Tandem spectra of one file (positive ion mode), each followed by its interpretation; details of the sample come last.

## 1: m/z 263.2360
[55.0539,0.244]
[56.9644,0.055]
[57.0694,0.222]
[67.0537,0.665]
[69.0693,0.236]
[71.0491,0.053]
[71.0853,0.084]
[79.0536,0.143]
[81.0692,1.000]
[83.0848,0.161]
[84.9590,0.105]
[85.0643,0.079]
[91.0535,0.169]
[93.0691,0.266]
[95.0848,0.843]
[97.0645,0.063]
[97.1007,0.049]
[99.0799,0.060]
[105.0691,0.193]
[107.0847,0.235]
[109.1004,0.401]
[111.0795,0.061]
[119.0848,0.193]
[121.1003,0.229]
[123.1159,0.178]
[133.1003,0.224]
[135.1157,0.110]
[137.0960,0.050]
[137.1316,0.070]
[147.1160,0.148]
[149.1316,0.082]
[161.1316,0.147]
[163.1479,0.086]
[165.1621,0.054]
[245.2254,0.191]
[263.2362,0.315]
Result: Ion formula C18H31O+; adduct and structure open. Elutes at 18.6 min.
Peak formulas, by exact mass: 55.0539 C4H7+; 57.0694 C4H9+; 67.0537 C5H7+ (C13H24O lost); 69.0693 C5H9+ (C13H22O lost); 71.0491 C4H7O+ (C14H24 lost); 71.0853 C5H11+ (C13H20O lost); 79.0536 C6H7+ (C12H24O lost); 81.0692 C6H9+ (C12H22O lost); 83.0848 C6H11+ (C12H20O lost); 85.0643 C5H9O+ (C13H22 lost); 91.0535 C7H7+ (C11H24O lost); 93.0691 C7H9+ (C11H22O lost); 95.0848 C7H11+ (C11H20O lost); 97.0645 C6H9O+ (C12H22 lost); 97.1007 C7H13+ (C11H18O lost); 99.0799 C6H11O+ (C12H20 lost); 105.0691 C8H9+ (C10H22O lost); 107.0847 C8H11+ (C10H20O lost); 109.1004 C8H13+ (C10H18O lost); 111.0795 C7H11O+ (C11H20 lost); 119.0848 C9H11+ (C9H20O lost); 121.1003 C9H13+ (C9H18O lost); 123.1159 C9H15+ (C9H16O lost); 133.1003 C10H13+ (C8H18O lost); 135.1157 C10H15+ (C8H16O lost); 137.0960 C9H13O+ (C9H18 lost); 137.1316 C10H17+ (C8H14O lost); 147.1160 C11H15+ (C7H16O lost); 149.1316 C11H17+ (C7H14O lost); 161.1316 C12H17+ (C6H14O lost); 163.1479 C12H19+ (C6H12O lost); 165.1621 C12H21+ (C6H10O lost); 245.2254 C18H29+ (H2O lost); 263.2362 C18H31O+ precursor

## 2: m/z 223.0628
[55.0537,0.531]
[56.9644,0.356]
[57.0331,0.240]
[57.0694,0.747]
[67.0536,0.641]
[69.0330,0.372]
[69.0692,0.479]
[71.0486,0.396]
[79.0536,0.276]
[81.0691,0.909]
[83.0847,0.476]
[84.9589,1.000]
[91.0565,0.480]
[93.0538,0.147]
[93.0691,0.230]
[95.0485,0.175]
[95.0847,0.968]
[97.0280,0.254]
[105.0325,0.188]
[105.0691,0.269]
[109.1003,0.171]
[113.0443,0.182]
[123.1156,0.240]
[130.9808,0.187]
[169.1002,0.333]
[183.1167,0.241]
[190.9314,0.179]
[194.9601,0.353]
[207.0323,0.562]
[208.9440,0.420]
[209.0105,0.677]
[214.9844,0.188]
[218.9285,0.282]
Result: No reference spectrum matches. Formula: undetermined. Small ions: 105.0691 C8H9+, 95.0847 C7H11+, 95.0485 C6H7O+, 93.0691 C7H9+, 93.0538 C3H9O3+, 83.0847 C6H11+, 81.0691 C6H9+, 79.0536 C6H7+, 71.0486 C4H7O+, 69.0692 C5H9+, 69.0330 C4H5O+, 67.0536 C5H7+, 57.0694 C4H9+, 57.0331 C3H5O+, 55.0537 C4H7+. Elutes at 18.6 min.

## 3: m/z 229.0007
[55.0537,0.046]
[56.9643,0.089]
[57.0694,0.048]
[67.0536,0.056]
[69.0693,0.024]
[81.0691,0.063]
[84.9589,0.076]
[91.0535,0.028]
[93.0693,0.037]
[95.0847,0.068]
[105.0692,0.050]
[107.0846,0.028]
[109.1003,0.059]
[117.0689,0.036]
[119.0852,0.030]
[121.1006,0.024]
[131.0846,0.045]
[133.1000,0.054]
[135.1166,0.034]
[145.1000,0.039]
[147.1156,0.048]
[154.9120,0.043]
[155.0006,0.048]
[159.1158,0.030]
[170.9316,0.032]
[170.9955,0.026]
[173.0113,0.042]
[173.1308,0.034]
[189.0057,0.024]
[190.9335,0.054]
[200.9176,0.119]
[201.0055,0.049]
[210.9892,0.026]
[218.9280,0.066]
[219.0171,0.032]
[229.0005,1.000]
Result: Reads as inorganic or metal-containing ion. A better scan would help confirm this. Elutes at 18.6 min.

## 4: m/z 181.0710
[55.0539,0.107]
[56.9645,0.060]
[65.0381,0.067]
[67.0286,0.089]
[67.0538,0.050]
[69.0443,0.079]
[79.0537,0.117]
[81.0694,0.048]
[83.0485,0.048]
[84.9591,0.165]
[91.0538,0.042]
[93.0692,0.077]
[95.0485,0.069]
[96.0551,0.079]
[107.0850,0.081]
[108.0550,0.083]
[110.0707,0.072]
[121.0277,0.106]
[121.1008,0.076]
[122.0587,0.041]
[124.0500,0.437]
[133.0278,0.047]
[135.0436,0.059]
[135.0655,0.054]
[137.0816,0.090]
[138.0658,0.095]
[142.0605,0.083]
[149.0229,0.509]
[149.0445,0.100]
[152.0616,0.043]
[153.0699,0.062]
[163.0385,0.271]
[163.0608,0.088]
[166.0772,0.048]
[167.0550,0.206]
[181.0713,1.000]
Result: Ion C7H9N4O2+, likely [M+H]+ of C7H8N4O2; structure open. Elutes at 18.6 min.
Peak formulas, by exact mass: 55.0539 C4H7+ (C3H2N4O2 lost); 65.0381 C5H5+ (C2H4N4O2 lost); 67.0286 C3H3N2+ (C4H6N2O2 lost); 67.0538 C5H7+ (C2H2N4O2 lost); 69.0443 C3H5N2+ (C4H4N2O2 lost); 83.0485 C5H7O+ (C2H2N4O lost); 96.0551 C4H6N3+ (C3H3NO2 lost); 108.0550 C5H6N3+ (C2H3NO2 lost); 110.0707 C5H8N3+ (C2HNO2 lost); 124.0500 C5H6N3O+ (C2H3NO lost); 135.0655 C6H7N4+ (CH2O2 lost); 137.0816 C6H9N4+ (CO2 lost); 138.0658 C6H8N3O+ (HNCO lost); 142.0605 C5H8N3O2+ (C2HN lost); 149.0445 C6H5N4O+ (CH4O lost); 163.0608 C7H7N4O+ (H2O lost); 167.0550 C6H7N4O2+ (CH2 lost); 181.0713 C7H9N4O2+ precursor
Chance of each structure for C7H8N4O2 [M+H]+: Paraxanthine, Cn1c(O)nc2ncn(C)c2c1=O 0.22; Theophylline, Cn1c(=O)c2[nH]cnc2n(C)c1=O 0.15; Theobromine, Cn1cnc2c1c(=O)[nH]c(=O)n2C 0.05; something else 0.58

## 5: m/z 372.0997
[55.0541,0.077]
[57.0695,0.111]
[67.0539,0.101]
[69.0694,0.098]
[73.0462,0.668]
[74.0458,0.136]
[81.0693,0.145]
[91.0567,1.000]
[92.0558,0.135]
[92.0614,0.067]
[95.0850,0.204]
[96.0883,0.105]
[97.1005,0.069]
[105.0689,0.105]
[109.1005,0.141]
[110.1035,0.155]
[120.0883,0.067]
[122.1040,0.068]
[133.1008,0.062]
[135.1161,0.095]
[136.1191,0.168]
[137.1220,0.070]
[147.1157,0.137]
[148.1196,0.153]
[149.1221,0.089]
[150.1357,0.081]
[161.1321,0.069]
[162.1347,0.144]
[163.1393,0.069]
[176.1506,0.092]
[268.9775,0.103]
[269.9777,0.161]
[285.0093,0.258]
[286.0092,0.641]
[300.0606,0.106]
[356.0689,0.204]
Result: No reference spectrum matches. Formula: undetermined. Small ions: 147.1157 C11H15+, 135.1161 C10H15+, 133.1008 C10H13+, 109.1005 C8H13+, 105.0689 C8H9+, 97.1005 C7H13+, 95.0850 C7H11+, 81.0693 C6H9+, 69.0694 C5H9+, 67.0539 C5H7+, 57.0695 C4H9+, 55.0541 C4H7+. Elutes at 18.6 min.

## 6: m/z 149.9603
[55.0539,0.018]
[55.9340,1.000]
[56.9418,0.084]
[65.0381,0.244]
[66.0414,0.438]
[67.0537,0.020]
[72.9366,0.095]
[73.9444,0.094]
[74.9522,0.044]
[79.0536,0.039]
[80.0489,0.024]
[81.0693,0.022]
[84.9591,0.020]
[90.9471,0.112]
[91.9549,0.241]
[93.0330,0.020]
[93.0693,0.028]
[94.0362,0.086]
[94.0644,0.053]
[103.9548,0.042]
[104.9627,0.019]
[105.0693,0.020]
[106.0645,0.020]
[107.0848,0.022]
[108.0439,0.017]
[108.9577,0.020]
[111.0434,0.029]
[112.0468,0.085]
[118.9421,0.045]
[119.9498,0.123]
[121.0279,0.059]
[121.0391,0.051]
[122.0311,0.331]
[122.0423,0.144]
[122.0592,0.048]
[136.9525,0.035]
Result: Probably not a sample metabolite as such: iron adduct ion, FeC2H6O4+. Elutes at 18.6 min.

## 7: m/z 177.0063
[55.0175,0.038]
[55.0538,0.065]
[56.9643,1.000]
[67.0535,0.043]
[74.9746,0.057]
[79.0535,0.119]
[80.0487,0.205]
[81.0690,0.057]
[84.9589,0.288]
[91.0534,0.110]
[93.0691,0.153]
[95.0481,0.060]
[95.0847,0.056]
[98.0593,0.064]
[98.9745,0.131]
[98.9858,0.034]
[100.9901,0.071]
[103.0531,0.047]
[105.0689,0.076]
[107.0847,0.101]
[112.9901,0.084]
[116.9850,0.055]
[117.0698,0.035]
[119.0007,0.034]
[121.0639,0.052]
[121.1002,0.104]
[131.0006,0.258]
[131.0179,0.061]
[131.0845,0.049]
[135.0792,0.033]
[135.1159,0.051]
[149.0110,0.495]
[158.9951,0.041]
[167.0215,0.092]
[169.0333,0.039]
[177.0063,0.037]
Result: Probably not a sample metabolite as such: calcium adduct ion, CaC4H9O5+. Elutes at 18.6 min.

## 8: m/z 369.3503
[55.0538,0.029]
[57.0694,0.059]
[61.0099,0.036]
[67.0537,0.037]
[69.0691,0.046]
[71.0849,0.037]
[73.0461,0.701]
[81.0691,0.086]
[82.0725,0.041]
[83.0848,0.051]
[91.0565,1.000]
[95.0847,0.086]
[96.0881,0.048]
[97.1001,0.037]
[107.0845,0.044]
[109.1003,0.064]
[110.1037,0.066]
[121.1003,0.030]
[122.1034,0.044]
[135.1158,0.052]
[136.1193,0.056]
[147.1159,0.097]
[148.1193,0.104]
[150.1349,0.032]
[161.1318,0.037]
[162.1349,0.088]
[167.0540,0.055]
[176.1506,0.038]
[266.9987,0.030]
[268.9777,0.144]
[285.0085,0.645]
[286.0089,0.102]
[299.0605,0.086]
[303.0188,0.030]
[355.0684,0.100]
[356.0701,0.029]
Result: Ion formula C27H45+; adduct and structure open. A better scan would help confirm this. Much of the strong signal is not assigned to this ion. Elutes at 18.6 min.

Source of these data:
Species: Homo sapiens
Instrument: Orbitrap Fusion Lumos
Method: C18 HSS T3, positive mode
Group: suite 3 material C
Extract: cold ethanol protein precipitation
Material: plasma (NIST RM 8231 suite)
Title: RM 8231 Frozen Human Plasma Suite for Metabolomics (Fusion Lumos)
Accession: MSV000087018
